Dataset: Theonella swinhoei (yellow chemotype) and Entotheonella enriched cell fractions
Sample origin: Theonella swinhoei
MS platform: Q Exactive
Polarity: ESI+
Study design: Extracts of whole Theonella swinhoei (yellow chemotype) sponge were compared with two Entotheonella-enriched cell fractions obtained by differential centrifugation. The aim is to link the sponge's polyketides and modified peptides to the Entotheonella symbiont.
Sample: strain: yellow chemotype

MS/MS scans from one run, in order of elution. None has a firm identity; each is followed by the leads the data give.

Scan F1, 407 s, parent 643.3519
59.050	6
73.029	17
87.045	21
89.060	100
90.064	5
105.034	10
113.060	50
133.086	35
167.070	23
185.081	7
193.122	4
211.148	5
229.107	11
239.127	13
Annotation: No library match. Ranked ion formulas (unconfirmed): C29H55O15+ (97% of fragment height). By mass alone: 89.060 C4H9O2+, 87.045 C4H7O2+, 73.029 C3H5O2+, 59.050 C3H7O+.

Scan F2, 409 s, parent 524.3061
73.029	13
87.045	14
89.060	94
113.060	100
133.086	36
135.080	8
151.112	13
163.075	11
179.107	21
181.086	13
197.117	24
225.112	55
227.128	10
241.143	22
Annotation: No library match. Ranked ion formulas (unconfirmed): C24H46NO11+ (97% of fragment height). By mass alone: 89.060 C4H9O2+, 87.045 C4H7O2+, 73.029 C3H5O2+.

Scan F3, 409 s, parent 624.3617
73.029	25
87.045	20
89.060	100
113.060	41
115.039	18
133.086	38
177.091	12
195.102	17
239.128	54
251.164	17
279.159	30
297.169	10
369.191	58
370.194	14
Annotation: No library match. Formula: undetermined. By mass alone: 89.060 C4H9O2+, 87.045 C4H7O2+, 73.029 C3H5O2+.

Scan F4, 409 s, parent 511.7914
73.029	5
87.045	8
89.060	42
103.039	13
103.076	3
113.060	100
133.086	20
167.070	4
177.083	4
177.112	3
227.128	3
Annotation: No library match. Formula: undetermined. By mass alone: 103.039 C4H7O3+, 89.060 C4H9O2+, 87.045 C4H7O2+, 73.029 C3H5O2+.

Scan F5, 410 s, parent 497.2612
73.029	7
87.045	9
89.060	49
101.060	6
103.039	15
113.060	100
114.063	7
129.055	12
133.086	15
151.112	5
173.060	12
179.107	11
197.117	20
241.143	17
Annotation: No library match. Ranked ion formulas (unconfirmed): C22H41O12+ (90% of fragment height). By mass alone: 103.039 C4H7O3+, 89.060 C4H9O2+, 87.045 C4H7O2+, 73.029 C3H5O2+.

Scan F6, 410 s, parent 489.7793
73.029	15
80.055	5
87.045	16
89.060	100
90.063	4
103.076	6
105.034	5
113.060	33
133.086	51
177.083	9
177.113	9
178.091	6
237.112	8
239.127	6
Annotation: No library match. Formula: undetermined. By mass alone: 89.060 C4H9O2+, 87.045 C4H7O2+, 73.029 C3H5O2+.

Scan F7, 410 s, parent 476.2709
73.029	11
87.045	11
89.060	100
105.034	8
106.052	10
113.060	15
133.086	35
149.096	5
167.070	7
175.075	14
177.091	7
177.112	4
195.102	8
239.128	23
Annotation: Tentative composition C20H38N5O8+. The call may need more than this one scan.
Annotated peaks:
  m/z 195.102 C11H15O3+
  m/z 177.112 C8H17O4+
  m/z 177.091 C11H13O2+
  m/z 175.075 C11H11O2+
  m/z 167.070 C9H11O3+
  m/z 149.096 C10H13O+
  m/z 113.060 C6H9O2+
  m/z 105.034 C7H5O+
  m/z 89.060 C4H9O2+
  m/z 87.045 C4H7O2+
  m/z 73.029 C3H5O2+

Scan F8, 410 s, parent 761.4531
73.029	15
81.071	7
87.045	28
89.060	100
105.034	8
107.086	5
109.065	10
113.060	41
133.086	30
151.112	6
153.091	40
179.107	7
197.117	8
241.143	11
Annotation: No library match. Formula: undetermined. By mass alone: 89.060 C4H9O2+, 87.045 C4H7O2+, 81.071 C6H9+, 73.029 C3H5O2+.
